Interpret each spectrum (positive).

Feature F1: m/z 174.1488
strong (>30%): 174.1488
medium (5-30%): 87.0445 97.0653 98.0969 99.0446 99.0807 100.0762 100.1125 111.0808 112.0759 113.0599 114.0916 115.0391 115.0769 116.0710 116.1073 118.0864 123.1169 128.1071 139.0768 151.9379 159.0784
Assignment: Likely formula C9H19NO2 ([M+H]+, ion C9H20NO2+). RT 0.7 min.
Fragment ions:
  174.1488 = C9H20NO2+ (precursor)
  128.1071 = C7H14NO+
  118.0864 = C5H12NO2+
  116.1073 = C6H14NO+
  116.0710 = C5H10NO2+
  114.0916 = C6H12NO+
  112.0759 = C6H10NO+
  111.0808 = C7H11O+
  100.1125 = C6H14N+
  100.0762 = C5H10NO+
  99.0807 = C6H11O+
  98.0969 = C6H12N+
  97.0653 = C6H9O+
  87.0445 = C4H7O2+

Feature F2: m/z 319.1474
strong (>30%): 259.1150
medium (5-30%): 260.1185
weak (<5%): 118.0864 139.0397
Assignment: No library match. Tentative formulas, best first: C17H23N2O2S+ (61% of fragment height). RT 1.0 min.

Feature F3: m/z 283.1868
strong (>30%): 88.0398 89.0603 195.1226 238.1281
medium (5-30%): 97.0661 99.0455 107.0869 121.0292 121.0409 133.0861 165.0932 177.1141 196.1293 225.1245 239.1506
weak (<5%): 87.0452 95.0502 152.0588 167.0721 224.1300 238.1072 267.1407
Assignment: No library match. Tentative formulas, best first: C11H27N2O6+ (57% of fragment height). By mass alone: 89.0603 C4H9O2+. Often a marker: 89.0603 (polyethylene glycol unit); isomers are possible. RT 0.9 min.

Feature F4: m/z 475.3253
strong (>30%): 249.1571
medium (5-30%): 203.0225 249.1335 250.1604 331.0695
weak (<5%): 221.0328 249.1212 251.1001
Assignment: Best ion formula, uncertain: C24H44N4NaO4+. This ion alone may not settle the call. RT 1.0 min.
Fragment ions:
  251.1001 = C10H16N2NaO4+
  249.1335 = C10H18N4NaO2+

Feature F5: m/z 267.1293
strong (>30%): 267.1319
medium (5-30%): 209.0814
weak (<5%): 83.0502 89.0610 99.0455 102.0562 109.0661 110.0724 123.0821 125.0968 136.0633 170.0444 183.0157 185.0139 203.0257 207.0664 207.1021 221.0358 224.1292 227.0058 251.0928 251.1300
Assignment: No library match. Formula: undetermined. RT 0.9 min.

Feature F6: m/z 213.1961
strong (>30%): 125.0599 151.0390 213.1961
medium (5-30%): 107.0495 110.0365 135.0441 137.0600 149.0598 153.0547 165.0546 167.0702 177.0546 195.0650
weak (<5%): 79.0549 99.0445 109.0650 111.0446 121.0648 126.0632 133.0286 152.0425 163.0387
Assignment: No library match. Formula: undetermined. RT 1.0 min.

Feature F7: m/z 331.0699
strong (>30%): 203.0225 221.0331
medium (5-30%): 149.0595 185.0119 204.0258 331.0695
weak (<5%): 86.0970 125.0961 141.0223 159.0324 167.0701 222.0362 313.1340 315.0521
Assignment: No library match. Tentative formulas, best first: C12H16N2O7P+ (79% of fragment height). Neutral losses: C6H10O4 to 185.0119. RT 0.9 min.

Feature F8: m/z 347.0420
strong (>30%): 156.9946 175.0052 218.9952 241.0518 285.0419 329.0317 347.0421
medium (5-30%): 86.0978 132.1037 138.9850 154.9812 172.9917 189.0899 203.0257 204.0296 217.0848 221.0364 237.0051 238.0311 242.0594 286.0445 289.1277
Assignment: Reads as metal adduct ion. RT 0.9 min.

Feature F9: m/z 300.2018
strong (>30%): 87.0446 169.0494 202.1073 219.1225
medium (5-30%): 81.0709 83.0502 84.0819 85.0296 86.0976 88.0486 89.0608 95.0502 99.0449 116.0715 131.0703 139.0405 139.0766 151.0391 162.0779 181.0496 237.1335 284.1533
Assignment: Best ion formula, uncertain: C12H30NO7+. This ion alone may not settle the call. RT 0.7 min.
Fragment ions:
  237.1335 = C10H21O6+
  219.1225 = C10H19O5+
  202.1073 = C9H16NO4+
  131.0703 = C6H11O3+
  99.0449 = C5H7O2+
  95.0502 = C6H7O+
  89.0608 = C4H9O2+
  87.0446 = C4H7O2+
  85.0296 = C4H5O2+
  83.0502 = C5H7O+
  81.0709 = C6H9+

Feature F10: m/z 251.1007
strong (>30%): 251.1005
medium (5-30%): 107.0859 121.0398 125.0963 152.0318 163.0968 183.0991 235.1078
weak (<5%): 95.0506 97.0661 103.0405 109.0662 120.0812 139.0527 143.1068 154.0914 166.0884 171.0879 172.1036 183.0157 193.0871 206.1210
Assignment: Likely formula C10H16N2O4 ([M+Na]+, ion C10H16N2NaO4+). A better scan would help confirm this. RT 1.0 min.
Fragment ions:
  251.1005 = C10H16N2NaO4+ (precursor)
  183.0991 = C8H16NaO3+
  163.0968 = C7H15O4+
  152.0318 = C5H7NNaO3+
  143.1068 = C8H15O2+
  125.0963 = C8H13O+
  121.0398 = C6H5N2O+
  120.0812 = C8H10N+
  107.0859 = C8H11+
Structure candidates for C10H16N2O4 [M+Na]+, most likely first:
  3-(3,6-dioxo-5-propan-2-ylpiperazin-2-yl)propanoic acid, CC(C)C1NC(=O)C(CCC(=O)O)NC1=O, p=23%
  other, p=77%

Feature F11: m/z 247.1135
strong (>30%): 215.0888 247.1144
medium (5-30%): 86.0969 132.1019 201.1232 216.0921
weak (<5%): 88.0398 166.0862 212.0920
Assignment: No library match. Formula: undetermined. Neutral losses: CH4O to 215.0888. By mass alone: 86.0969 C5H12N+. RT 0.8 min.

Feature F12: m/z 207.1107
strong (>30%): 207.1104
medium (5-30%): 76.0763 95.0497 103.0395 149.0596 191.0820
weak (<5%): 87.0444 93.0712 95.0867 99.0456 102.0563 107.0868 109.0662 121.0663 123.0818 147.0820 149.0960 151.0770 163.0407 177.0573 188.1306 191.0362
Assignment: Best ion formula, uncertain: C9H16N2NaO2+. This ion alone may not settle the call. RT 0.8 min.

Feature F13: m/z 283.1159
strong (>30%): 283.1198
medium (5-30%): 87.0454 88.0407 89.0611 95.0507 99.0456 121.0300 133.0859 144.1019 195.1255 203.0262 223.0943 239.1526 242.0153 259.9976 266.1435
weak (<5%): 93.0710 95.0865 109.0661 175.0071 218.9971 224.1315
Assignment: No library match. Formula: undetermined. Neutral losses: C2H4O2 to 223.0943. By mass alone: 144.1019 C7H14NO2+. RT 0.9 min.

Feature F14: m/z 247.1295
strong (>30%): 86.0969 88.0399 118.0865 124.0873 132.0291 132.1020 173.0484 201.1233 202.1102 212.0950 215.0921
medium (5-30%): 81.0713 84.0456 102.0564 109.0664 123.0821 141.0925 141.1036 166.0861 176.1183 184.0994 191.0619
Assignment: Best ion formula, uncertain: C10H19N2O5+. RT 0.7 min.

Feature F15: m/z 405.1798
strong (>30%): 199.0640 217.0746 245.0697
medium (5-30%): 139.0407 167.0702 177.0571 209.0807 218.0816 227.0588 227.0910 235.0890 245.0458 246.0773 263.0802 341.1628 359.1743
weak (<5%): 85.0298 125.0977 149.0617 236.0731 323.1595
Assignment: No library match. Tentative formulas, best first: C16H29N4O6S+ (88% of fragment height). RT 1.0 min.

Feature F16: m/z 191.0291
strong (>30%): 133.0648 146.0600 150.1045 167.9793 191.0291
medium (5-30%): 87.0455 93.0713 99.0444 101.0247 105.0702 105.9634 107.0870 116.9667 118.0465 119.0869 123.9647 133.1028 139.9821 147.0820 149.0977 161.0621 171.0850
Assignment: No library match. Formula: undetermined. RT 0.9 min.

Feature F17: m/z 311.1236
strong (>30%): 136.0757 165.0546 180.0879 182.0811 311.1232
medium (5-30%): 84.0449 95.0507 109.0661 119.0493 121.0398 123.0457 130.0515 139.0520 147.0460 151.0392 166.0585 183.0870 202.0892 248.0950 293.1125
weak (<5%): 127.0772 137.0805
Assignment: [M+H]+ of C14H18N2O6, probably Glutamyltyrosine, NC(CCC(=O)NC(Cc1ccc(O)cc1)C(=O)O)C(=O)O. Class: Carboxylic acids and derivatives. RT 0.7 min.
Fragment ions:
  311.1232 = C14H19N2O6+ (precursor)
  293.1125 = C14H17N2O5+
  182.0811 = C9H12NO3+ (*NC(Cc1ccc(O)cc1)C(=O)O)
  180.0879 = C6H14NO5+
  165.0546 = C9H9O3+ (*C(Cc1ccc(O)cc1)C(=O)O)
  151.0392 = C8H7O3+
  136.0757 = C8H10NO+ tyrosine immonium
  121.0398 = C6H5N2O+
  119.0493 = C8H7O+
  84.0449 = C4H6NO+
Structure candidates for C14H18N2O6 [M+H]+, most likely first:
  Glutamyltyrosine, NC(CCC(=O)NC(Cc1ccc(O)cc1)C(=O)O)C(=O)O, p=89%
  other, p=11%

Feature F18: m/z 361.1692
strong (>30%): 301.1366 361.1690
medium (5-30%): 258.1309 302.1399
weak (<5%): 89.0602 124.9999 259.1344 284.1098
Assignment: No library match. Tentative formulas, best first: C12H26N4NaO7+ (81% of fragment height). RT 0.7 min.

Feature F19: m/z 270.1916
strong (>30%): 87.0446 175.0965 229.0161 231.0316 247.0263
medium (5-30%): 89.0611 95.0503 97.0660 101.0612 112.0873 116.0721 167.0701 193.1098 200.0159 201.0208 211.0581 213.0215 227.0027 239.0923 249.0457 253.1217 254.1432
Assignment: Best ion formula, uncertain: C11H28NO6+. A better scan would help confirm this. Some main peaks are unassigned, so the spectrum may be mixed. RT 0.8 min.

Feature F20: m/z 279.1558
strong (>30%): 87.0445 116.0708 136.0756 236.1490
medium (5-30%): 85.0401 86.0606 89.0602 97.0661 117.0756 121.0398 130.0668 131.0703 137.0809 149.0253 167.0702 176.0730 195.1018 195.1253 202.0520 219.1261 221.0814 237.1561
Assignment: Best ion formula, uncertain: C11H23N2O6+. Class: Carboxylic acids and derivatives. RT 0.8 min.
Fragment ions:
  236.1490 = C10H22NO5+
  167.0702 = C9H11O3+
  136.0756 = C8H10NO+
  131.0703 = C6H11O3+
  121.0398 = C6H5N2O+
  116.0708 = C5H10NO2+
  89.0602 = C4H9O2+
  87.0445 = C4H7O2+
  86.0606 = C4H8NO+
  85.0401 = C3H5N2O+

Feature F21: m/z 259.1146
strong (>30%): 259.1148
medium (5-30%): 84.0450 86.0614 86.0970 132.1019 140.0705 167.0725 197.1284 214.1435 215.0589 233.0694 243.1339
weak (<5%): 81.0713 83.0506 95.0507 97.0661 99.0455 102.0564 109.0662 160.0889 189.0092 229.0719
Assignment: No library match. Formula: undetermined. RT 0.8 min.

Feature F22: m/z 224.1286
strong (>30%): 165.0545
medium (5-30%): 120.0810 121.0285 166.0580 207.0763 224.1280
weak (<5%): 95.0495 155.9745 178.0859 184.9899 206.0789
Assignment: Likely formula C12H18NO3 ([M]+, ion C12H18NO3+). RT 0.8 min.
Fragment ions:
  224.1280 = C12H18NO3+ (precursor)
  165.0545 = C9H9O3+
  121.0285 = C7H5O2+
  120.0810 = C8H10N+
Structure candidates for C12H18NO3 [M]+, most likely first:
  4-Hydroxybenzoylcholine, C[N+](C)(C)CCOC(=O)c1ccc(O)cc1, p=30%
  other, p=70%

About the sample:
Source given for the study: environmental samples
Acquired on: Q Exactive
Study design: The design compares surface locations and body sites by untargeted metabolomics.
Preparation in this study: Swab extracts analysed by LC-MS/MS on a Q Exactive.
Material: car surface swab
Area: passenger
Data set: MS Human habitat Group 3
Tags: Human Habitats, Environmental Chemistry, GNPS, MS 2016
